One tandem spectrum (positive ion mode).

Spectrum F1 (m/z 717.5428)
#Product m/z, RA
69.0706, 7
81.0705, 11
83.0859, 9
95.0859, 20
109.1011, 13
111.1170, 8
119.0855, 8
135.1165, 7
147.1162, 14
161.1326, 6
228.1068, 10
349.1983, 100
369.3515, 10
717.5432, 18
Best ion formula, uncertain: C45H74NaO5+. Observed at 1279 s.

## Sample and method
Organism or sample type: Homo sapiens
MS platform: Q Exactive Plus
Clinical group: lean, no diabetes
Extract: MTBE/methanol
Material: blood plasma
Title: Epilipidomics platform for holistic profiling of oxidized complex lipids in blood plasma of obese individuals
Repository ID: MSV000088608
